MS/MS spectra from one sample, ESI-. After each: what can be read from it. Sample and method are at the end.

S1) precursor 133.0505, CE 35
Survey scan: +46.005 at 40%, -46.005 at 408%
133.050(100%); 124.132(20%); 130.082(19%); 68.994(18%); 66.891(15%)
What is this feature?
Tentative composition C5H9O4-. Eluted at 1477 s.

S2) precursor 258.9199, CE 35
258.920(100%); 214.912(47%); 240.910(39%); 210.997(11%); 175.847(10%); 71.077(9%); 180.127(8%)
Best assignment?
Reads as inorganic or metal-containing ion. Eluted at 1520 s.

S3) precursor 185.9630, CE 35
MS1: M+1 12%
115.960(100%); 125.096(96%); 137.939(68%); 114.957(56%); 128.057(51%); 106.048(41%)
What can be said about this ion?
Reads as inorganic or metal-containing ion. Eluted at 1527 s.

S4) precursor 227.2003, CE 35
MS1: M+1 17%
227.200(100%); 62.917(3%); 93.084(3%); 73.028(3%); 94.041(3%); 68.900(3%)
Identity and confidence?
Tentative composition C14H27O2-. Eluted at 1520 s.

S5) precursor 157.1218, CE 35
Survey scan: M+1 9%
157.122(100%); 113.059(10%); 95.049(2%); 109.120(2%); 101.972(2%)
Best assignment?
Ion formula C9H17O2-; adduct and structure open. This scan alone may not settle the call. Eluted at 1484 s.

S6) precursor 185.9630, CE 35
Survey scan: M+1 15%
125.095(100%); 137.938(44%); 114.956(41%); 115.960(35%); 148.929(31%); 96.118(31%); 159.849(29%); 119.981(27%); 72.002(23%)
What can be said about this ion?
Reads as inorganic or metal-containing ion. Eluted at 1474 s.

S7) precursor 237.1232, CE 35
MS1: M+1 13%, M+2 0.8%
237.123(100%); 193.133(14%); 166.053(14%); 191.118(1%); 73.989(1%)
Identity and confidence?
Tentative composition C12H17N2O3-. This scan alone may not settle the call. Eluted at 1512 s.

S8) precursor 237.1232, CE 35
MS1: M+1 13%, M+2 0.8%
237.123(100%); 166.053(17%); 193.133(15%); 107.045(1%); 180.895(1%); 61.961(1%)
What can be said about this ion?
Tentative composition C12H17N2O3-. Eluted at 1488 s.

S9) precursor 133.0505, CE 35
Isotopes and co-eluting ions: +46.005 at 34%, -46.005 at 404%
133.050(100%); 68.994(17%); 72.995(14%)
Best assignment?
Ion formula C5H9O4-; adduct and structure open. This scan alone may not settle the call. Eluted at 1530 s.

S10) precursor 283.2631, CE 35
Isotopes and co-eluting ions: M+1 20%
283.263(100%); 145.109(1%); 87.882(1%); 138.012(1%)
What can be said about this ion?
Tentative composition C18H35O2-. Eluted at 1513 s.

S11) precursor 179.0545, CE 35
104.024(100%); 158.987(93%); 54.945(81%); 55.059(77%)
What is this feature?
Tentative composition C6H11O6-. This scan alone may not settle the call. Much of the strong signal is not assigned to this ion. The spectrum may be mixed. Eluted at 1506 s.

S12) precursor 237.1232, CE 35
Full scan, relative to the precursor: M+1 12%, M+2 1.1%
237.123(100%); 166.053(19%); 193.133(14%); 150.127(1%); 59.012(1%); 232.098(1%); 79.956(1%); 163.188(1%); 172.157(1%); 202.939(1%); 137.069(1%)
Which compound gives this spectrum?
Tentative composition C12H17N2O3-. This scan alone may not settle the call. Eluted at 1537 s.

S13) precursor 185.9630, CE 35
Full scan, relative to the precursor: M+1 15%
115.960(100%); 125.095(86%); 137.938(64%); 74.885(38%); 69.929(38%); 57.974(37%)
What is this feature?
Reads as inorganic or metal-containing ion. This scan alone may not settle the call. Eluted at 1502 s.

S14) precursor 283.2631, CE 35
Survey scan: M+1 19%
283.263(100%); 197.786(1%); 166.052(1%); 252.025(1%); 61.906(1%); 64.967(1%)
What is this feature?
Ion formula C18H35O2-; adduct and structure open. Eluted at 1488 s.

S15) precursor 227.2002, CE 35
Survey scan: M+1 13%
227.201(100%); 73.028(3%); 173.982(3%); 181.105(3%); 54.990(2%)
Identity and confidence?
Tentative composition C14H27O2-. Eluted at 1495 s.

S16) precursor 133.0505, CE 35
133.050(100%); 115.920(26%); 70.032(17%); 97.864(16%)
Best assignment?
Tentative composition C5H9O4-. The spectrum may be mixed. Eluted at 1506 s.

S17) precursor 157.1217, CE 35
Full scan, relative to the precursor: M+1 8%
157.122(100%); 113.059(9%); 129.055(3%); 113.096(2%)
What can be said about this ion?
Tentative composition C9H17O2-. This scan alone may not settle the call. Eluted at 1513 s.

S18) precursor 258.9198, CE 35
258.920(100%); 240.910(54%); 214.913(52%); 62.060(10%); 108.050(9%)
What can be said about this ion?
Reads as inorganic or metal-containing ion. Eluted at 1488 s.

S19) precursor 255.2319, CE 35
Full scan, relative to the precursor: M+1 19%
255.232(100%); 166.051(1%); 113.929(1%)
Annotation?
Ion formula C16H31O2-; adduct and structure open. This scan alone may not settle the call. Eluted at 1509 s.

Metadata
Species: Mus musculus
Instrument: Thermo Q Exactive Orbitrap
Preparation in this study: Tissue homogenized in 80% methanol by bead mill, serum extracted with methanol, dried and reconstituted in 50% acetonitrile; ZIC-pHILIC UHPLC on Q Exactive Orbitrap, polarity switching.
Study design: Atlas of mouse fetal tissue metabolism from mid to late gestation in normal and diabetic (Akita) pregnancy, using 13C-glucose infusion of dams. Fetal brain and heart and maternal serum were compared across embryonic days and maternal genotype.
Time: embryonic day 12
Health: diabetic pregnancy (hyperglycemic)
Genotype: Akita diabetic dam
Material: maternal serum
Treatment: 13C-glucose infusion of dam for 3 hours
Project: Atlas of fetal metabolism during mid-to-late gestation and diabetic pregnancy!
